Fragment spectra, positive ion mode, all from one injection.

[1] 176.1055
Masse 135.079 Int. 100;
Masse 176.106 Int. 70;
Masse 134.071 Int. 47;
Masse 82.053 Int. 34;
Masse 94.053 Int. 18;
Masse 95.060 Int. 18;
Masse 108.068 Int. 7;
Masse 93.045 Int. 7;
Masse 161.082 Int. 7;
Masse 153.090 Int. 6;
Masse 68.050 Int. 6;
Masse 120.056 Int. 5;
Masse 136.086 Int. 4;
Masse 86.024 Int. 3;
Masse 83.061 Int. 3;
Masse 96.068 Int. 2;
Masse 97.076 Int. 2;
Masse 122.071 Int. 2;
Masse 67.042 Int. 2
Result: Low-mass fragments fit 68.050 C4H6N+. Formula: undetermined. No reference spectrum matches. It comes off at 7.3 min.

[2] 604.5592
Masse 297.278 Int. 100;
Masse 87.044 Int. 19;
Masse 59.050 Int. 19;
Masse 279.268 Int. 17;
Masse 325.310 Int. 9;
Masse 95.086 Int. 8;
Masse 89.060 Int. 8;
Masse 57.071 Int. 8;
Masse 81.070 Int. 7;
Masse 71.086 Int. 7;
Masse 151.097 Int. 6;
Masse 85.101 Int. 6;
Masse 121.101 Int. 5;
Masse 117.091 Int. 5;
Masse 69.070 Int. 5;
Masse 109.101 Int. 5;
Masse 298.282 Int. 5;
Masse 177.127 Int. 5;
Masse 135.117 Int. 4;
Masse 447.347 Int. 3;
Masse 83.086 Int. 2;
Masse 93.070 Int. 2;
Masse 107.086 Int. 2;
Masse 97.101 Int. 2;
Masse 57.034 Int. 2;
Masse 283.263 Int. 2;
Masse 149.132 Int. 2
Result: Low-mass fragments fit 95.086 C7H11+, 89.060 C4H9O2+, 87.044 C4H7O2+, 85.101 C6H13+, 81.070 C6H9+, 71.086 C5H11+, 59.050 C3H7O+, 57.071 C4H9+. Formula: undetermined. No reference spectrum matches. It comes off at 7.3 min.

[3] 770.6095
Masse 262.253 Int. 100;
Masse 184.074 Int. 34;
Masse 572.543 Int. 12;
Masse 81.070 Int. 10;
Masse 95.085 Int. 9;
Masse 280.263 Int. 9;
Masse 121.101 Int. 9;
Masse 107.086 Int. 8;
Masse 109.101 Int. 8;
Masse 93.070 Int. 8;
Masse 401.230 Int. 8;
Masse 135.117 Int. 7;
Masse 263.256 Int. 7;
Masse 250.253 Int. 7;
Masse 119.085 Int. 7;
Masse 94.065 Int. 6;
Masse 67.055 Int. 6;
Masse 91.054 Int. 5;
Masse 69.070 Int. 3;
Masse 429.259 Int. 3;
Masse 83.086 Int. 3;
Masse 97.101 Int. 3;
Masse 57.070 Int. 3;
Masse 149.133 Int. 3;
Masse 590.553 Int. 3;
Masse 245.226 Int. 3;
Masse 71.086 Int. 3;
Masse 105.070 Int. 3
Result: Low-mass fragments fit 135.117 C10H15+, 119.085 C9H11+, 109.101 C8H13+, 107.086 C8H11+, 95.085 C7H11+, 94.065 C6H8N+, 93.070 C7H9+, 91.054 C7H7+, 81.070 C6H9+, 67.055 C5H7+. Formula: undetermined. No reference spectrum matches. It comes off at 7.3 min.

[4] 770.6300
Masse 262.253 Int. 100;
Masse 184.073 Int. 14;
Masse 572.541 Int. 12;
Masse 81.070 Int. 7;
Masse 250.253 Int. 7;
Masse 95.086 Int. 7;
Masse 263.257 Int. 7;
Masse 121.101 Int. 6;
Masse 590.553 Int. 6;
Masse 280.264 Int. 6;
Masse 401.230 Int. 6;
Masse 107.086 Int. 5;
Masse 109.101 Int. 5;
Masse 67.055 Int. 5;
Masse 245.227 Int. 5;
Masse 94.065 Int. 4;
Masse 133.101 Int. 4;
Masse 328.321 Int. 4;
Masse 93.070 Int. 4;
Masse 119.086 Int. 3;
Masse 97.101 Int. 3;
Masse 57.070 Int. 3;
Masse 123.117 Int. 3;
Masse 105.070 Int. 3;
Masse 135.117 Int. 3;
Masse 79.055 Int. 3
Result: Low-mass fragments fit 107.086 C8H11+, 95.086 C7H11+, 81.070 C6H9+. Formula: undetermined. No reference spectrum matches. It comes off at 7.3 min.

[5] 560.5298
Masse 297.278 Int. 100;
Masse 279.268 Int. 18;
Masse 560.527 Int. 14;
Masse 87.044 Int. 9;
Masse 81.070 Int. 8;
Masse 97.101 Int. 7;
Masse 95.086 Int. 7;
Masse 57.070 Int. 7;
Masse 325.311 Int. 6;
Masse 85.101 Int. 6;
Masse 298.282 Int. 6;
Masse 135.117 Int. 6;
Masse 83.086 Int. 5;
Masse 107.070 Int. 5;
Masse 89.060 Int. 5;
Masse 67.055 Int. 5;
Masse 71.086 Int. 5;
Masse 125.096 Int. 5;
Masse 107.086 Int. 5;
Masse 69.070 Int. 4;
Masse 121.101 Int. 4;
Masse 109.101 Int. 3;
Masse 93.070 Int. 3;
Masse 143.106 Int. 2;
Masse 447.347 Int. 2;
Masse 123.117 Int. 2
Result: Low-mass fragments fit 135.117 C10H15+, 107.070 C4H11O3+, 97.101 C7H13+, 95.086 C7H11+, 89.060 C4H9O2+, 87.044 C4H7O2+, 85.101 C6H13+, 83.086 C6H11+, 81.070 C6H9+, 57.070 C4H9+. Formula: undetermined. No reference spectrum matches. It comes off at 7.4 min.

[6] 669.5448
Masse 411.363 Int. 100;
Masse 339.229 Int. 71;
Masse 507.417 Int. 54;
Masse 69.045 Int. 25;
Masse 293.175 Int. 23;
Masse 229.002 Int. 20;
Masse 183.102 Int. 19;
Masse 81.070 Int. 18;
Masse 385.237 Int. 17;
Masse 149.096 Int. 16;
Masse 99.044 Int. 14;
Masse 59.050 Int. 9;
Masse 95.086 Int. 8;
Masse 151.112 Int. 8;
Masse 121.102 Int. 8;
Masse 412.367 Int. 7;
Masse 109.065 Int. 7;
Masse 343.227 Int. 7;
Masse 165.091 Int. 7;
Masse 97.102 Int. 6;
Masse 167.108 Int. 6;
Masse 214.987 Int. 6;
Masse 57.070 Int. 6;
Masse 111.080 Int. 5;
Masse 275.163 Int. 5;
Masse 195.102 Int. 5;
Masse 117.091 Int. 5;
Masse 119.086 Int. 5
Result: Tentative composition C38H73N2O7+. This scan alone may not settle the call. It comes off at 7.4 min.
Annotated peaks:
57.070 C4H9+
59.050 C3H7O+
69.045 C3H5N2+
81.070 C6H9+
95.086 C7H11+
97.102 C7H13+
99.044 C5H7O2+
109.065 C7H9O+
111.080 C7H11O+
117.091 C6H13O2+
119.086 C9H11+
149.096 C10H13O+
151.112 C10H15O+
165.091 C10H13O2+
183.102 C10H15O3+
195.102 C11H15O3+
275.163 C17H23O3+
293.175 C17H25O4+
339.229 C18H31N2O4+
343.227 C22H31O3+

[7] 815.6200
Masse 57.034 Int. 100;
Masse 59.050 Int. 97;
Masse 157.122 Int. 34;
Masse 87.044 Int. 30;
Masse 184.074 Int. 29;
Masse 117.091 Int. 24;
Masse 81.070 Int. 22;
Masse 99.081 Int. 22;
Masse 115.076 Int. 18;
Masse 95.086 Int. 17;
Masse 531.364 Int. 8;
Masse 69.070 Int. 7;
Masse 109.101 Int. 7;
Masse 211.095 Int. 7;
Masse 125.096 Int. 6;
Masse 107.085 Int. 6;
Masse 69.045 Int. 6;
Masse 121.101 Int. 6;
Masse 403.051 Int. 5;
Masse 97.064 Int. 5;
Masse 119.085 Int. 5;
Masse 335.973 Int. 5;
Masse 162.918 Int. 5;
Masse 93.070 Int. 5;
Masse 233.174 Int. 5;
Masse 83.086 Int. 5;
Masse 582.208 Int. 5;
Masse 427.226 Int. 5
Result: Low-mass fragments fit 119.085 C9H11+, 115.076 C6H11O2+, 109.101 C8H13+, 107.085 C8H11+, 95.086 C7H11+, 87.044 C4H7O2+, 81.070 C6H9+, 69.070 C5H9+, 69.045 C3H5N2+, 59.050 C3H7O+, 57.034 C3H5O+. Formula: undetermined. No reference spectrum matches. It comes off at 7.4 min.

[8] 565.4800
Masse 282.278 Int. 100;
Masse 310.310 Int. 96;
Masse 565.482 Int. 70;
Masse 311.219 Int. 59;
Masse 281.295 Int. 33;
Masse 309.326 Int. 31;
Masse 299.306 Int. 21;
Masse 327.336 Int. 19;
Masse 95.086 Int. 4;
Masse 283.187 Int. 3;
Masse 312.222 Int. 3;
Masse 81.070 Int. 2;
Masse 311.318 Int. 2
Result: Candidate ion formulas, none certain: C30H65N2O7+, score 0.09. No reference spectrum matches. It comes off at 7.4 min.

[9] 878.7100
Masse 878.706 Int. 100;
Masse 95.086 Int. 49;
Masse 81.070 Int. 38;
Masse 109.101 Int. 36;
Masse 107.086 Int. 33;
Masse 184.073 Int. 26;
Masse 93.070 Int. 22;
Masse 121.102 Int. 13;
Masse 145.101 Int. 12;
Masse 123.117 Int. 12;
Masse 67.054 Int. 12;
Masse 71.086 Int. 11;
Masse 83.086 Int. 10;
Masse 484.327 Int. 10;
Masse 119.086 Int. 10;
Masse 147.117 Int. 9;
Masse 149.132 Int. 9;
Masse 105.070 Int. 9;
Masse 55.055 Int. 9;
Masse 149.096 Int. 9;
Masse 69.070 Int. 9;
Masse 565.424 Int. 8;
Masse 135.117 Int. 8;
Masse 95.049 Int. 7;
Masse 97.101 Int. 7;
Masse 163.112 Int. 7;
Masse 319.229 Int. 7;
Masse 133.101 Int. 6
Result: Low-mass fragments fit 163.112 C11H15O+, 149.132 C11H17+, 147.117 C11H15+, 145.101 C11H13+, 135.117 C10H15+, 123.117 C9H15+, 119.086 C9H11+, 109.101 C8H13+, 107.086 C8H11+, 105.070 C8H9+, 97.101 C7H13+, 95.086 C7H11+, 93.070 C7H9+, 83.086 C6H11+, 81.070 C6H9+, 71.086 C5H11+, 69.070 C5H9+, 67.054 C5H7+, 55.055 C4H7+. Formula: undetermined. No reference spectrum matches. It comes off at 7.4 min.

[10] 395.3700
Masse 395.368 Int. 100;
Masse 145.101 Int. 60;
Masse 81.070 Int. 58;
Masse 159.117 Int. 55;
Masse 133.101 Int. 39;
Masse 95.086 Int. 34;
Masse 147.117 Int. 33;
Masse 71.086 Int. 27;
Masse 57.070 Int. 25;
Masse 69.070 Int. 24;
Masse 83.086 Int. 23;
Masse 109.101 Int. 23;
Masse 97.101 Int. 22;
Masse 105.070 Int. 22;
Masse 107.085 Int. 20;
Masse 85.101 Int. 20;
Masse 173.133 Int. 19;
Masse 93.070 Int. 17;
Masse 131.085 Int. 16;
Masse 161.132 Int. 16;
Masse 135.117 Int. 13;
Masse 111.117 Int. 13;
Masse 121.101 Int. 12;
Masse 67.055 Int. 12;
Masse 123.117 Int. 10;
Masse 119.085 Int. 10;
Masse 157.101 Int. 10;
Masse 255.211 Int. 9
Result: C29H47+; most likely C29H50O2 as [M+H-2H2O]+. No structure assigned. It comes off at 7.4 min.
Annotated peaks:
57.070 C4H9+
67.055 C5H7+
69.070 C5H9+
71.086 C5H11+
81.070 C6H9+
83.086 C6H11+
85.101 C6H13+
93.070 C7H9+
95.086 C7H11+
97.101 C7H13+
105.070 C8H9+
107.085 C8H11+
109.101 C8H13+
111.117 C8H15+
119.085 C9H11+
123.117 C9H15+
131.085 C10H11+
135.117 C10H15+
145.101 C11H13+
147.117 C11H15+
157.101 C12H13+
159.117 C12H15+
161.132 C12H17+
173.133 C13H17+
255.211 C19H27+ (C10H20 lost)
395.368 precursor

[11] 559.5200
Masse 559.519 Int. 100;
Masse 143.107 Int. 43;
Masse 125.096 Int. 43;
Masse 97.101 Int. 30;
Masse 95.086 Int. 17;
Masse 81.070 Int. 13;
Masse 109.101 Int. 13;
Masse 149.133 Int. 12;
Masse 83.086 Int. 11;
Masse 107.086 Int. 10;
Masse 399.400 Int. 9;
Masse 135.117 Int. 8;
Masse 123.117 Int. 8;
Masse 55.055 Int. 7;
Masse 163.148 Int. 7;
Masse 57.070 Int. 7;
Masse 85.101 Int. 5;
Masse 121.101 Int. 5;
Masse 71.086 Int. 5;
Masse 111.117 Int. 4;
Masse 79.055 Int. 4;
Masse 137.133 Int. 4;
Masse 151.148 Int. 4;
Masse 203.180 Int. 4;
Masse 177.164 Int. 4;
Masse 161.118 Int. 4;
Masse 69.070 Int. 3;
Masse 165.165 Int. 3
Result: Tentative composition C36H67N2O2+. This scan alone may not settle the call. It comes off at 7.4 min.
Annotated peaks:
55.055 C4H7+
57.070 C4H9+
69.070 C5H9+
71.086 C5H11+
79.055 C6H7+
81.070 C6H9+
83.086 C6H11+
85.101 C6H13+
95.086 C7H11+
97.101 C7H13+
107.086 C8H11+
109.101 C8H13+
111.117 C8H15+
123.117 C9H15+
135.117 C10H15+
137.133 C10H17+
143.107 C8H15O2+
149.133 C11H17+
151.148 C11H19+
163.148 C12H19+
165.165 C12H21+
177.164 C13H21+
203.180 C15H23+
399.400 C29H51+ (C7H16N2O2 lost)
559.519 precursor

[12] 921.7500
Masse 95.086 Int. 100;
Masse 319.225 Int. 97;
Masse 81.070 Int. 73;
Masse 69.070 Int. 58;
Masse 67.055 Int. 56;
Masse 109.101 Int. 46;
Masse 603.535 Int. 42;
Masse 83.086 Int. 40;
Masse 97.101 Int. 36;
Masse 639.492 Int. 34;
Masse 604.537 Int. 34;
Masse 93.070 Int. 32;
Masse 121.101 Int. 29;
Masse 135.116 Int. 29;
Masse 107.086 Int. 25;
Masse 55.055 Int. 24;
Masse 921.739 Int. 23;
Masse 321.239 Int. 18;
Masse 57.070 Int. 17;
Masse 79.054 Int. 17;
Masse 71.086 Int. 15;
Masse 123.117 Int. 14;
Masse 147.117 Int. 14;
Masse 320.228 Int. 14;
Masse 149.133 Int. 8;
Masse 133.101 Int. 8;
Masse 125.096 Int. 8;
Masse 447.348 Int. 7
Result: Tentative composition C57H102NaO7+. It comes off at 7.4 min.
Annotated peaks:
55.055 C4H7+
57.070 C4H9+
67.055 C5H7+
69.070 C5H9+
71.086 C5H11+
79.054 C6H7+
81.070 C6H9+
83.086 C6H11+
93.070 C7H9+
95.086 C7H11+
97.101 C7H13+
107.086 C8H11+
109.101 C8H13+
123.117 C9H15+
135.116 C10H15+
147.117 C11H15+
149.133 C11H17+
319.225 C18H32NaO3+
321.239 C18H34NaO3+

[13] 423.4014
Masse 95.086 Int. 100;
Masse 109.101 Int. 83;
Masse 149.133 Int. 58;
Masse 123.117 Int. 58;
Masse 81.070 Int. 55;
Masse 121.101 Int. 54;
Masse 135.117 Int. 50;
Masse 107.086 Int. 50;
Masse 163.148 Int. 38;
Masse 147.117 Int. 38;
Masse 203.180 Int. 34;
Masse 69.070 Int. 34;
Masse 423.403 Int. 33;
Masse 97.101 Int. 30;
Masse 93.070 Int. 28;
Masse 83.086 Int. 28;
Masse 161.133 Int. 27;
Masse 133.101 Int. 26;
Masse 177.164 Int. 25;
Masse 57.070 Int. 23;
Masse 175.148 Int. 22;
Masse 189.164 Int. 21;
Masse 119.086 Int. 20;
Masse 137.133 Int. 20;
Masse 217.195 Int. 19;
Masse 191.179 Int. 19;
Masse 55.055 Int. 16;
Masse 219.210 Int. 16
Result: Tentative composition C31H51+. This scan alone may not settle the call. It comes off at 7.4 min.
Annotated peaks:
55.055 C4H7+
57.070 C4H9+
69.070 C5H9+
81.070 C6H9+
83.086 C6H11+
93.070 C7H9+
95.086 C7H11+
97.101 C7H13+
107.086 C8H11+
109.101 C8H13+
119.086 C9H11+
123.117 C9H15+
135.117 C10H15+
137.133 C10H17+
147.117 C11H15+
149.133 C11H17+
161.133 C12H17+
163.148 C12H19+
175.148 C13H19+
177.164 C13H21+
189.164 C14H21+
191.179 C14H23+
203.180 C15H23+
217.195 C16H25+
219.210 C16H27+
423.403 precursor

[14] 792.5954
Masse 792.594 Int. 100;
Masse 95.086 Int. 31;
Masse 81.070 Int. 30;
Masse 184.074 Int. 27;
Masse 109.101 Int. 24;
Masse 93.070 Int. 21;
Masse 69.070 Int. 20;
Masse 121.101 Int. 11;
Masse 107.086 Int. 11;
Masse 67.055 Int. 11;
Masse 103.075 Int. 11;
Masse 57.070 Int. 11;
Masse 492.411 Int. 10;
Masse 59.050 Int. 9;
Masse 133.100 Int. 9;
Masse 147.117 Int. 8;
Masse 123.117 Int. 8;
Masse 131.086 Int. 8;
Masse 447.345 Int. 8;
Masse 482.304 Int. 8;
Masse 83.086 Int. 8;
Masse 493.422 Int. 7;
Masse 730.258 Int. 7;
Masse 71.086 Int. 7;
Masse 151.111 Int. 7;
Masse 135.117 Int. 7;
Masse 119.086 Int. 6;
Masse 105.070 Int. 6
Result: C46H83NO7P+; most likely C46H82NO7P as [M+H]+. No structure assigned. This scan alone may not settle the call. It comes off at 7.5 min.
Annotated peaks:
57.070 C4H9+
59.050 C3H7O+
67.055 C5H7+
69.070 C5H9+
71.086 C5H11+
81.070 C6H9+
83.086 C6H11+
93.070 C7H9+
95.086 C7H11+
103.075 C5H11O2+
105.070 C8H9+
107.086 C8H11+
109.101 C8H13+
119.086 C9H11+
123.117 C9H15+
131.086 C10H11+
135.117 C10H15+
147.117 C11H15+
151.111 C10H15O+
184.074 C5H15NO4P+
447.345 C28H47O4+
482.304 C26H45NO5P+
792.594 precursor

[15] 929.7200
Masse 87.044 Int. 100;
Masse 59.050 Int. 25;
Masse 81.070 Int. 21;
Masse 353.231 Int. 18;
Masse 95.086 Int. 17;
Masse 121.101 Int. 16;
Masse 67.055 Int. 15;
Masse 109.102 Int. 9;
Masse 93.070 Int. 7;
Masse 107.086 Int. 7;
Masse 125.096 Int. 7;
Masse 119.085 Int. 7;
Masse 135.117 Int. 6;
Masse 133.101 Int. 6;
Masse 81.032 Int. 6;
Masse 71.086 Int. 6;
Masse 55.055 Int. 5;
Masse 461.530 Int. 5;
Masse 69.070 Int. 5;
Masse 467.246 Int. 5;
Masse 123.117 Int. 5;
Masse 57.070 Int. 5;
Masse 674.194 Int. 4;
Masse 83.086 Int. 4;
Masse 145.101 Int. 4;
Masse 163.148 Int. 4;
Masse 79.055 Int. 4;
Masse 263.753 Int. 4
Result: Low-mass fragments fit 135.117 C10H15+, 119.085 C9H11+, 109.102 C8H13+, 107.086 C8H11+, 95.086 C7H11+, 93.070 C7H9+, 87.044 C4H7O2+, 81.070 C6H9+, 71.086 C5H11+, 69.070 C5H9+, 67.055 C5H7+, 59.050 C3H7O+, 55.055 C4H7+. Formula: undetermined. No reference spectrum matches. It comes off at 7.5 min.

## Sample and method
Organism or sample type: Homo sapiens
Acquired on: Q Exactive
Run details: method: C18 positive ESI, Q Exactive; material: vagina; clinical group: healthy; extract: ethanol-water (9:1)
Study: Amerindians UrbanizationGradient
